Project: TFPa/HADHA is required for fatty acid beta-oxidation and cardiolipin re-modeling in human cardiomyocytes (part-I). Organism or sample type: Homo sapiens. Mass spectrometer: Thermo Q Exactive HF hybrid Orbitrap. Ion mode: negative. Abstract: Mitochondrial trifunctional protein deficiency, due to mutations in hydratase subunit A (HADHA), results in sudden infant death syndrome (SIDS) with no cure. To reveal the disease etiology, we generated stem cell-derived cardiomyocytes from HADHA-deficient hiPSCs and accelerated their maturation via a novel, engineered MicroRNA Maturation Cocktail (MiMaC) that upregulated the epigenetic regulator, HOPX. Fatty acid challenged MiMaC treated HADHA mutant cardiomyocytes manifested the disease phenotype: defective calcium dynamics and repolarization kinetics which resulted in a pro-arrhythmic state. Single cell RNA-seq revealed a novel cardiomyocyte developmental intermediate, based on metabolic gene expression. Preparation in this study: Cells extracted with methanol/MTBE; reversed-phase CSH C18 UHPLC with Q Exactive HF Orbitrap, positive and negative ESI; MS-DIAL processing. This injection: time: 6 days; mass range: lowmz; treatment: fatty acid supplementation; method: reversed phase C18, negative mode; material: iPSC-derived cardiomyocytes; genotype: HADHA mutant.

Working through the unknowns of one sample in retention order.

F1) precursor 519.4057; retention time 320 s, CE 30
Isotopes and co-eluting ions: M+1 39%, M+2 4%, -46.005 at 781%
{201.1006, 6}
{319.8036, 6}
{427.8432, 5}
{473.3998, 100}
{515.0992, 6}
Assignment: Best ion formula, uncertain: C32H55O5-. (p = 0.89).
Peaks:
  473.3998: C31H53O3-

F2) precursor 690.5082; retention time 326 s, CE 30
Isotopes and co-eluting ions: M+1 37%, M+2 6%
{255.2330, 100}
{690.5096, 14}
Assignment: Probably PE 32:0, C37H74NO8P, as [M-H]-. (p = 0.79).
Peaks:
  255.2330: C16H31O2-
  690.5096: C37H73NO8P- precursor

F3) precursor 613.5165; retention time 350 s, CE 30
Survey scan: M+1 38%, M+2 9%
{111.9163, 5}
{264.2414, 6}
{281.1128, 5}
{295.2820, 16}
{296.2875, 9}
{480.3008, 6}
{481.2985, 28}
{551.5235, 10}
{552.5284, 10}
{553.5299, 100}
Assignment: Ranked ion formulas (unconfirmed): C35H69N2O6- (26% of fragment height).

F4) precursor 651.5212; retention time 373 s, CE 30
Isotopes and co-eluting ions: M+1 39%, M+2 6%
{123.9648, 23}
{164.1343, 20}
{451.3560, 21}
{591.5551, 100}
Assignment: Reads as inorganic or metal-containing ion. (p = 0.65)

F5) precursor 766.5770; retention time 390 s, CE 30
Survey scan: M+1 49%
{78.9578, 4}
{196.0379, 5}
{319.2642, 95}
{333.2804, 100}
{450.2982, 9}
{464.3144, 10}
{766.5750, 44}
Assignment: Ion C44H81NO7P-, likely [M-H]- of C44H82NO7P; structure open. (p = 0.97).
Peaks:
  196.0379: C5H11NO5P-
  319.2642: C21H35O2-
  333.2804: C22H37O2-
  450.2982: C22H45NO6P-
  464.3144: C23H47NO6P-
  766.5750: C44H81NO7P- precursor

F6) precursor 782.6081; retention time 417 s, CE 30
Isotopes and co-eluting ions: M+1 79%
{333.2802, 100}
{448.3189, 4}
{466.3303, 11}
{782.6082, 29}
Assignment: Ion C45H85NO7P-, likely [M-H]- of C45H86NO7P; structure open. Likely class: Glycerophospholipids. A better scan would help confirm this. (p = 0.92).
Peaks:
  333.2802: C22H37O2-
  448.3189: C23H47NO5P-
  466.3303: C23H49NO6P-
  782.6082: C45H85NO7P- precursor

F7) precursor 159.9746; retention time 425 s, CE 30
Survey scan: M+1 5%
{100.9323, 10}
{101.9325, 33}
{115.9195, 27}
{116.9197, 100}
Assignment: Reads as inorganic or metal-containing ion. (p = 0.80)

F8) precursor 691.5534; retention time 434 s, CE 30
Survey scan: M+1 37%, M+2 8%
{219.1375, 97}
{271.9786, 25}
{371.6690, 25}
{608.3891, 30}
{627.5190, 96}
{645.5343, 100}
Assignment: Reads as inorganic or metal-containing ion. (p = 0.65)

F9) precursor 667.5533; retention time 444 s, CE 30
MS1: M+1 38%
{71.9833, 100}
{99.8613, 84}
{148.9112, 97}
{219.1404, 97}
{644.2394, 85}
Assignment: Reads as inorganic or metal-containing ion. (p = 0.65)

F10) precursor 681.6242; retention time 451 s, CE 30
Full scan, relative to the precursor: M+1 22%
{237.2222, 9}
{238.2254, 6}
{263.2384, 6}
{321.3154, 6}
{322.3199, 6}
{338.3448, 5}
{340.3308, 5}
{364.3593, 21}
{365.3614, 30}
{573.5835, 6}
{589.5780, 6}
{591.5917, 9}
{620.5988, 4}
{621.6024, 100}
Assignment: The ion is C42H82NO5-. What was isolated is the M+1 isotope of that ion.

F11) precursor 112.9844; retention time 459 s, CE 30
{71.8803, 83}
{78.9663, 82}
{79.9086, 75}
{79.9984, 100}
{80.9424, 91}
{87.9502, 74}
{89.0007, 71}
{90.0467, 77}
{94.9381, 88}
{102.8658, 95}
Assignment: Reads as inorganic or metal-containing ion. (p = 0.65)

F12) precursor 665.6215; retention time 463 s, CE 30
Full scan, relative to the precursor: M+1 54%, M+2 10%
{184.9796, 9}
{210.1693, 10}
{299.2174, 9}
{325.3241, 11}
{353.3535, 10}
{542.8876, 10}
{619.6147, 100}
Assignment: The ion is C41H81N2O4-. A better scan would help confirm this. (p = 0.90).
Peaks:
  353.3535: C22H45N2O-
  619.6147: C40H79N2O2-

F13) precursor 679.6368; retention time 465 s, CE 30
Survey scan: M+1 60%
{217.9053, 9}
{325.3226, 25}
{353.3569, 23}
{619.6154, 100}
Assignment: Neutral losses: C2H4O2 to 619.6154. Ranked ion formulas (unconfirmed): C42H83N2O4- (49% of fragment height). Top candidate: [M+CH3COO]- of C40H80N2O2. Under C42H83N2O4-: assigned ions: 619.6154 C40H79N2O2-, 325.3226 C20H41N2O-.

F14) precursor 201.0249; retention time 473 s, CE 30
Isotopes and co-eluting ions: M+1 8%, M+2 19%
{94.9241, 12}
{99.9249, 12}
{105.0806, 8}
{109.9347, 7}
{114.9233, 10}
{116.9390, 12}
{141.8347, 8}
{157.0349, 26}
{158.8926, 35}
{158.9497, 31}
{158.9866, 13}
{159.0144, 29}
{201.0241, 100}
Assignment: Reads as inorganic or metal-containing ion. (p = 0.80)

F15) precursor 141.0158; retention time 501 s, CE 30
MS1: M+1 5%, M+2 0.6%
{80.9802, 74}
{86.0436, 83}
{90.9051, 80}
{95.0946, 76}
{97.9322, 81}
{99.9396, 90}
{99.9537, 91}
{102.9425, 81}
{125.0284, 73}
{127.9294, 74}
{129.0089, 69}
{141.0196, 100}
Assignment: Reads as inorganic or metal-containing ion. (p = 0.65)

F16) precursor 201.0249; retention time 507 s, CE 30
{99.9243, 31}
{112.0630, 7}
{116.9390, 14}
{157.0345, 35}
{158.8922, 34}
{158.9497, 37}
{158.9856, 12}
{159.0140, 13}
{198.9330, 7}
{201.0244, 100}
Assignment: Reads as inorganic or metal-containing ion. (p = 0.80)

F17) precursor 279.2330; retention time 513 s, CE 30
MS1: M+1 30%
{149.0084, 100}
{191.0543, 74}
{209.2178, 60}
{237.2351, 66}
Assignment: Best ion formula, uncertain: C18H31O2-. May be an in-source fragment. Much of the strong signal is not assigned to this ion.

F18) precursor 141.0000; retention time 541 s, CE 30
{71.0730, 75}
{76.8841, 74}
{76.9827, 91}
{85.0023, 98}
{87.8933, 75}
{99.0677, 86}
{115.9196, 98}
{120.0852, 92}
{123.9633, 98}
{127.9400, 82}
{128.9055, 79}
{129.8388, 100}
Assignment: Reads as inorganic or metal-containing ion. (p = 0.65) The spectrum may be mixed.

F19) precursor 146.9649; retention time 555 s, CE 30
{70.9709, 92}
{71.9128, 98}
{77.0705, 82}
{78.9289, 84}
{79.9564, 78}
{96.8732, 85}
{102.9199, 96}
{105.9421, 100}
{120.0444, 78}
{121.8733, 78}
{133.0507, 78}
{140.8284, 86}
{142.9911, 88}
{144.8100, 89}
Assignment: Reads as inorganic or metal-containing ion. (p = 0.65)

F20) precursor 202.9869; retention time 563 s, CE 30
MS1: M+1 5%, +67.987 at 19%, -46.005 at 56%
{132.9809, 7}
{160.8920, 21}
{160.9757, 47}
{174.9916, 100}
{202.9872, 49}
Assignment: Neutral losses: CO to 174.9916, C2H2O to 160.9757. Ranked ion formulas (unconfirmed): C5H4N2O5P- (71% of fragment height). Under C5H4N2O5P-: main product ions: 174.9916 C4H4N2O4P-, 160.9757 C3H2N2O4P-, 132.9809 C2H2N2O3P-.

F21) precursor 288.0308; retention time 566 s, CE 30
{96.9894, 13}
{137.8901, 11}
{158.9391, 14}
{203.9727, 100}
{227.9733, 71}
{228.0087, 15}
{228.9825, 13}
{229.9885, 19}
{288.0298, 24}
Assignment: Reads as inorganic or metal-containing ion. (p = 0.80)

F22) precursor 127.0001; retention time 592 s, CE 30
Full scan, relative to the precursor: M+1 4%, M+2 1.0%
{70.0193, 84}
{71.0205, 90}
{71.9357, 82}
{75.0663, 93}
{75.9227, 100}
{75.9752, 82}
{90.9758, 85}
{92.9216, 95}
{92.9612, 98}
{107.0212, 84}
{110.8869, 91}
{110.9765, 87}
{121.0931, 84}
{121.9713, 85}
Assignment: Reads as inorganic or metal-containing ion. (p = 0.65)

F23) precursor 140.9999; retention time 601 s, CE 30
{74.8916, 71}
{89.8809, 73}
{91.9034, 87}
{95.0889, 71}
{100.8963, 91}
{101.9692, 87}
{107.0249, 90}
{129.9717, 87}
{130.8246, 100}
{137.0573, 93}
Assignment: Reads as inorganic or metal-containing ion. (p = 0.65) The spectrum may be mixed.

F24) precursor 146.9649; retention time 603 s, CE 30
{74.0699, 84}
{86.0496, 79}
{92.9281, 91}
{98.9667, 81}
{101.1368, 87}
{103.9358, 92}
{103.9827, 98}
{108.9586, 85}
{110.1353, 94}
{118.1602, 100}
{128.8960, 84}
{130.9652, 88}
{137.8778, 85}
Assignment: Reads as inorganic or metal-containing ion. (p = 0.65)

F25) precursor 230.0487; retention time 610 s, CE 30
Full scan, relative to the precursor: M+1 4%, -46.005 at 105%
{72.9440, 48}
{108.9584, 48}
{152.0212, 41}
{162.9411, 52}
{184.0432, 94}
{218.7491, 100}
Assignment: Reads as inorganic or metal-containing ion. (p = 0.65)

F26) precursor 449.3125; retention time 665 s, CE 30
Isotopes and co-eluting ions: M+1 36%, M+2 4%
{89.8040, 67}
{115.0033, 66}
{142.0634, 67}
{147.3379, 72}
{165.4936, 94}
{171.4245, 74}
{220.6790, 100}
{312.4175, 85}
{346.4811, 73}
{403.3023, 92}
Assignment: Best ion formula, uncertain: C23H45O8-. Much of the strong signal is not assigned to this ion.
